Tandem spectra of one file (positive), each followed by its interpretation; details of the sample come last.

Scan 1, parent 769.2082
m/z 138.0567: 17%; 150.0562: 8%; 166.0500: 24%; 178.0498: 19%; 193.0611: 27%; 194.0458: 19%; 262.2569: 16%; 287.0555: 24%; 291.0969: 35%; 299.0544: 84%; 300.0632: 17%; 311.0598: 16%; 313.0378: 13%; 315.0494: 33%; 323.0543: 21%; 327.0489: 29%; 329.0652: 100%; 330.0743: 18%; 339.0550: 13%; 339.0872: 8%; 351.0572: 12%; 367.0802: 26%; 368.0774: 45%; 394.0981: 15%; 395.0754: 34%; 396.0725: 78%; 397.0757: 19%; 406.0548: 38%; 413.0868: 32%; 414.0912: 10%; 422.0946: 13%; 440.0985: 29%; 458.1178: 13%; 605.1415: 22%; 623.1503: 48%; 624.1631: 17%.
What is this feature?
Mass differences fit C6H10O4 to 623.1503. Eluted at 3.2 min.

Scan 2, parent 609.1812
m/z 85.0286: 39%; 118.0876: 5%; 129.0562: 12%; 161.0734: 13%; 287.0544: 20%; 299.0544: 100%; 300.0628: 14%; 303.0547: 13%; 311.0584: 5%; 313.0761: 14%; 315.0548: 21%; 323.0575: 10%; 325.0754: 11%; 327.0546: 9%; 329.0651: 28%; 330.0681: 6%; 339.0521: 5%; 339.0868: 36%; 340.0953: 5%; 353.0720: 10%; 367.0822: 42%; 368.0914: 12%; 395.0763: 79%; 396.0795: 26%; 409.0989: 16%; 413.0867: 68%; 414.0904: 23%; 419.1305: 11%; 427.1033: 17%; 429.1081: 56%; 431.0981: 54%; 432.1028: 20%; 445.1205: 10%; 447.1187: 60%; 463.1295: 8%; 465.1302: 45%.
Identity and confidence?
Tentatively Diosmin, COc1ccc(-c2cc(=O)c3c(O)cc(OC4OC(COC5OC(C)C(O)C(O)C5O)C(O)C(O)C4O)cc3o2)cc1O or a related isomer (C28H32O15, [M+H]+). Class: Flavonoids. Confidence 0.66. Eluted at 3.3 min.
Peak formulas, by exact mass: 85.0286: C4H5O2+ | 287.0544: C15H11O6+ | 299.0544: C16H11O6+ | 300.0628: C16H12O6+• | 303.0547: C8H15O12+ | 313.0761: C10H17O11+ | 315.0548: C9H15O12+ | 325.0754: C11H17O11+ | 327.0546: C10H15O12+ | 329.0651: C17H13O7+ | 339.0868: C19H15O6+ | 353.0720: C12H17O12+ | 367.0822: C20H15O7+ | 409.0989: C15H21O13+ | 413.0867: C21H17O9+ | 427.1033: C22H19O9+ | 431.0981: C21H19O10+ | 445.1205: C15H25O15+

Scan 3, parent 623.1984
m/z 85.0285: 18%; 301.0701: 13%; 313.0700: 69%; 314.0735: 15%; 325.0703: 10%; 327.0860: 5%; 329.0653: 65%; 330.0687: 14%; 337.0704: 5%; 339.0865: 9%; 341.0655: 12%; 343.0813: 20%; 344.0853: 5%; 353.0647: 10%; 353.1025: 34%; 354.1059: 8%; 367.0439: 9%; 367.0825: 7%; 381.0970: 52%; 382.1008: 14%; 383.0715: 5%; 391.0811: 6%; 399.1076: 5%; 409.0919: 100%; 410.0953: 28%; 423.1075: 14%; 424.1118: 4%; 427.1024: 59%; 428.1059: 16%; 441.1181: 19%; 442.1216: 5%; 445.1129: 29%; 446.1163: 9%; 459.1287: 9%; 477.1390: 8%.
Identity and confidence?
Ion C29H35O15+, likely [M+H]+ of C29H34O15; structure open. Class: Flavonoids. Confidence 0.93. Eluted at 3.3 min.
Peak formulas, by exact mass: 85.0285: C4H5O2+ | 301.0701: C16H13O6+ | 313.0700: C17H13O6+ | 325.0703: C18H13O6+ | 327.0860: C18H15O6+ | 329.0653: C17H13O7+ | 337.0704: C19H13O6+ | 339.0865: C19H15O6+ | 341.0655: C18H13O7+ | 343.0813: C18H15O7+ | 353.0647: C19H13O7+ | 353.1025: C20H17O6+ | 367.0825: C20H15O7+ | 381.0970: C21H17O7+ | 399.1076: C21H19O8+ | 427.1024: C22H19O9+ | 441.1181: C23H21O9+ | 445.1129: C22H21O10+ | 459.1287: C23H23O10+ | 477.1390: C23H25O11+

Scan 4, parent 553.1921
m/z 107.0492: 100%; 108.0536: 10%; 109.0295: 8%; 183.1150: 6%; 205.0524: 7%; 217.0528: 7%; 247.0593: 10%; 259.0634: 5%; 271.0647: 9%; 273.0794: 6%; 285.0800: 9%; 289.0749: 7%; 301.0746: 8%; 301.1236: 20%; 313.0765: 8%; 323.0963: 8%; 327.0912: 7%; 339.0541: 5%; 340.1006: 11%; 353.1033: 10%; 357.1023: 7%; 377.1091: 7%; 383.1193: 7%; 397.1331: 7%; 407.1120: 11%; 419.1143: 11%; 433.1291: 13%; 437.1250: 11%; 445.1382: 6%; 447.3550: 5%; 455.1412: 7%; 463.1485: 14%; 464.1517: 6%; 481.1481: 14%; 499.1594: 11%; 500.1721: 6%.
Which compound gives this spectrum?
Ion C26H33O13+, likely [M+H]+ of C26H32O13; structure open. Confidence 0.76. Eluted at 3.2 min.
Peak formulas, by exact mass: 107.0492: C7H7O+ | 109.0295: C6H5O2+ | 247.0593: C13H11O5+ | 301.1236: C21H17O2+ | 313.0765: C10H17O11+ | 323.0963: C12H19O10+ | 327.0912: C11H19O11+ | 357.1023: C12H21O12+ | 377.1091: C15H21O11+ | 383.1193: C14H23O12+ | 397.1331: C15H25O12+ | 407.1120: C23H19O7+ | 419.1143: C24H19O7+ | 433.1291: C25H21O7+ | 437.1250: C24H21O8+ | 481.1481: C26H25O9+ (H8O4 lost) | 499.1594: C26H27O10+ (3 H2O lost)

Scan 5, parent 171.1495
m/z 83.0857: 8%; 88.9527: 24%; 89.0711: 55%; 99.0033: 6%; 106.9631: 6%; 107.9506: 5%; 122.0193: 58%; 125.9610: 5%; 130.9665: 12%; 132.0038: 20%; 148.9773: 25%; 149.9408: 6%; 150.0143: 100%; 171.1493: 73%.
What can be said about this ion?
Tentative composition C9H19N2O+. This spectrum alone may not be enough to confirm it. Much of the strong signal is not assigned to this ion. Eluted at 3.3 min.

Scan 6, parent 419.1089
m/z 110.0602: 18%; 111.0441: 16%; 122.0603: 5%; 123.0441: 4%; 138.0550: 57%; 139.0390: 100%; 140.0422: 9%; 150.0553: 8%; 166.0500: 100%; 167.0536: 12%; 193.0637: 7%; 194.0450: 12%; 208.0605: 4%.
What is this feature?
Fragments with one fitting formula: 139.0390 C7H7O3+, 138.0550 C7H8NO2+, 122.0603 C7H8NO+, 111.0441 C6H7O2+, 110.0602 C6H8NO+. Eluted at 3.2 min.

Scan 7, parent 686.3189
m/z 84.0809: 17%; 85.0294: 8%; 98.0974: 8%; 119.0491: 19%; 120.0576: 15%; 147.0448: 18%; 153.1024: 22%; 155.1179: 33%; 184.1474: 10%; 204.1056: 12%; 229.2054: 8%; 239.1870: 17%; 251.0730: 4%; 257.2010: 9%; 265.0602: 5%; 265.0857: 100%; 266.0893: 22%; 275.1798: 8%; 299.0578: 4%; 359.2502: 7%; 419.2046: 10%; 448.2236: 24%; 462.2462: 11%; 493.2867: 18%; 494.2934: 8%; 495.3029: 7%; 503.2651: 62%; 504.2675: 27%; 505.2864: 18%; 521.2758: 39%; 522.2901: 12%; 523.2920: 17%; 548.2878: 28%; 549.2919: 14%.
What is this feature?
Tentative formulas, best first: C38H48N5O3S2+ (score 0.14, explains 100%). Fragments with one fitting formula: 155.1179 C8H15N2O+, 153.1024 C8H13N2O+, 84.0809 C5H10N+. Possible markers: 84.0809 (lysine or pipecolate immonium). Eluted at 3.3 min.

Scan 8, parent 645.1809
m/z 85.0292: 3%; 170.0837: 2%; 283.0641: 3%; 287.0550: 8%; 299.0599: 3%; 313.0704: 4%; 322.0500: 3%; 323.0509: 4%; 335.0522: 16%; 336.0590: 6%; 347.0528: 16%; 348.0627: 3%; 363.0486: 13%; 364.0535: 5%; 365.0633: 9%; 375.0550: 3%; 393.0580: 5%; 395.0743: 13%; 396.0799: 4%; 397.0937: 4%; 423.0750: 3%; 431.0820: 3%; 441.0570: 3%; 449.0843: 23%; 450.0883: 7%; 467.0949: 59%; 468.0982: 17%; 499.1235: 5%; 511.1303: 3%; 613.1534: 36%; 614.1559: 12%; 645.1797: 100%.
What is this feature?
Tentative composition C29H34NaO15+. Confidence 0.51. Eluted at 3.3 min.
Peak formulas, by exact mass: 85.0292: C4H5O2+ | 283.0641: C7H16NaO10+ | 287.0550: C15H11O6+ | 313.0704: C17H13O6+ | 335.0522: C17H12NaO6+ | 347.0528: C18H12NaO6+ | 363.0486: C18H12NaO7+ | 365.0633: C18H14NaO7+ | 393.0580: C19H14NaO8+ | 395.0743: C19H16NaO8+ | 423.0750: C13H20NaO14+ | 431.0820: C17H19O13+ | 449.0843: C22H18NaO9+ | 467.0949: C22H20NaO10+ | 613.1534: C28H30NaO14+ (CH4O lost) | 645.1797: C29H34NaO15+ (precursor)

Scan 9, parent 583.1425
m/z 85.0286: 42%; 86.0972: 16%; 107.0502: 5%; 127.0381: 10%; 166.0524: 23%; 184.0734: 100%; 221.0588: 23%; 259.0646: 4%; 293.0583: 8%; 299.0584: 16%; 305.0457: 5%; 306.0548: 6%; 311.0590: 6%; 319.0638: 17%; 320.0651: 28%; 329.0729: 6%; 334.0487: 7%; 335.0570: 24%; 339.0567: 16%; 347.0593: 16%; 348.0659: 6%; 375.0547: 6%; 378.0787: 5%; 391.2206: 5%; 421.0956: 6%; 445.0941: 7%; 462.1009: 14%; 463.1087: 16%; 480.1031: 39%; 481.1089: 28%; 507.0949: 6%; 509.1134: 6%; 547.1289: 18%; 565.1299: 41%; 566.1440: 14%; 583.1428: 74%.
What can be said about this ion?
Fragments with one fitting formula: 86.0972 C5H12N+, 85.0286 C4H5O2+. Eluted at 3.3 min.

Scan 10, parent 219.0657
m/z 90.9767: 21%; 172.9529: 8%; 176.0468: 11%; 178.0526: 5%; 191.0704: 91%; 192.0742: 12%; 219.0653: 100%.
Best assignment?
Ion C12H11O4+, likely [M+H]+ of C12H10O4; structure open. A better scan would help confirm this. Confidence 0.89. Eluted at 3.3 min.
Peak formulas, by exact mass: 176.0468: C10H8O3+• | 191.0704: C11H11O3+ (CO lost) | 219.0653: C12H11O4+ (precursor)
Candidates for C12H10O4 [M+H]+, with the chance of each: 4-hydroxy-7-methoxy-3-methylnaphthalene-1,2-dione, COc1ccc2c(c1)C(=O)C(=O)C(C)=C2O: 7% | 5-hydroxy-2-methoxy-7-methylnaphthalene-1,4-dione, COC1=CC(=O)c2c(O)cc(C)cc2C1=O: 4% | 8-Hydroxy-2-methoxy-6-methyl-1,4-naphthoquinone, COC1=CC(=O)c2cc(C)cc(O)c2C1=O: 4% | not listed: 85%

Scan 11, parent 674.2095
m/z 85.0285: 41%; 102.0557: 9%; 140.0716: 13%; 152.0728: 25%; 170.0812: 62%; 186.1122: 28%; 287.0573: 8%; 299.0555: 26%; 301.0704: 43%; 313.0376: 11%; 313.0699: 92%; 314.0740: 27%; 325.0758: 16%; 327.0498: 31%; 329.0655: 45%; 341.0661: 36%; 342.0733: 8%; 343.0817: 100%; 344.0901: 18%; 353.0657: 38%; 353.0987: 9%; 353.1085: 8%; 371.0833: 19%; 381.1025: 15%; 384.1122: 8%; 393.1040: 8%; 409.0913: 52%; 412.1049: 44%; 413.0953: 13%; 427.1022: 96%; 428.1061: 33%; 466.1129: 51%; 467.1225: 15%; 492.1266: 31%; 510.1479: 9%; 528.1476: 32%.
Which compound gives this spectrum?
Tentative formulas, best first: C32H36NO15+ (score 0.43, explains 92%); C33H40NO10S2+ (score 0.08, explains 96%). Fragments with one fitting formula: 170.0812 C8H12NO3+, 102.0557 C4H8NO2+, 85.0285 C4H5O2+. Eluted at 3.3 min.

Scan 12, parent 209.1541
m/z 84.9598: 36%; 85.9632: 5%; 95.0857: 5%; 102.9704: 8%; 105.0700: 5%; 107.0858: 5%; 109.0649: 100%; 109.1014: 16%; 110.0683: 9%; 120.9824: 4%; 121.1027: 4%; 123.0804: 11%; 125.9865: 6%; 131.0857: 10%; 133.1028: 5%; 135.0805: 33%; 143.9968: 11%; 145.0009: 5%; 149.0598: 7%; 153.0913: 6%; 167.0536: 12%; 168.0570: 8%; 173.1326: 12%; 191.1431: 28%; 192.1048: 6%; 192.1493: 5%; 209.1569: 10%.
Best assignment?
Ion C13H21O2+, likely [M+H]+ of C13H20O2; structure open. Confidence 0.82. Eluted at 3.2 min.
Peak formulas, by exact mass: 95.0857: C7H11+ | 105.0700: C8H9+ | 107.0858: C8H11+ | 109.0649: C7H9O+ | 109.1014: C8H13+ | 123.0804: C8H11O+ (C5H10O lost) | 131.0857: C10H11+ (C3H10O2 lost) | 135.0805: C9H11O+ (C4H10O lost) | 153.0913: C9H13O2+ (C4H8 lost) | 173.1326: C13H17+ (2 H2O lost) | 191.1431: C13H19O+ (H2O lost)

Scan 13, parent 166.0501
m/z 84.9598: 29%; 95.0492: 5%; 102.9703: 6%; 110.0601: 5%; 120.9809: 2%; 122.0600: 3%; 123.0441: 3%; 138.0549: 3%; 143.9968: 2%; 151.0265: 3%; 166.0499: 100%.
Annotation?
Probably not a sample metabolite as such: calcium adduct ion, CaC2H12N3O3+. Confidence 0.59. Eluted at 3.2 min.

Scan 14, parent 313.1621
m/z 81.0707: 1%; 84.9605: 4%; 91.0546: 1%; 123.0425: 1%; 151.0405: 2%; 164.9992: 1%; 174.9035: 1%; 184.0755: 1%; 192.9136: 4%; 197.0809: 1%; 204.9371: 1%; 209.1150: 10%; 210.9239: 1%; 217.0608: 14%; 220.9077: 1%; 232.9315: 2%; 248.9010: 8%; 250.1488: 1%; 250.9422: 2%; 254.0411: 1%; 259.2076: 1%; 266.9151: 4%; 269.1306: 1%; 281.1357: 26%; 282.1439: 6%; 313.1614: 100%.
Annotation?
Ion C14H26NaO6+, likely [M+Na]+ of C14H26O6; structure open. Confidence 0.71. Eluted at 3.2 min.
Peak formulas, by exact mass: 81.0707: C6H9+ | 91.0546: C7H7+ | 123.0425: C5H8NaO2+ | 209.1150: C10H18NaO3+ | 281.1357: C13H22NaO5+ (CH4O lost) | 313.1614: C14H26NaO6+ (precursor)

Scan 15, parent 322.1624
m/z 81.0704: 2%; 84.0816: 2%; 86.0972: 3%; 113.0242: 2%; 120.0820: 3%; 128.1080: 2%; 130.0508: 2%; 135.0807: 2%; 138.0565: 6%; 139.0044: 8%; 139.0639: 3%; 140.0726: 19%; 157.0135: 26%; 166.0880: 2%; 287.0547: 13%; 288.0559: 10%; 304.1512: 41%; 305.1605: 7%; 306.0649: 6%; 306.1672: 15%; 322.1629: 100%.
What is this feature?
Composition C15H25NNaO5+; not identified further. This ion alone may not settle the call. Eluted at 3.2 min.

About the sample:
Organism: Zea mays
MS platform: Q-Exactive
Preparation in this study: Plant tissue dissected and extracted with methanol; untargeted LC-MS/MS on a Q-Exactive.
Treatment: untreated control
Extract: methanol
Material: corn plant tissue
Dataset: Corn-Bacillus Interaction V
Accession: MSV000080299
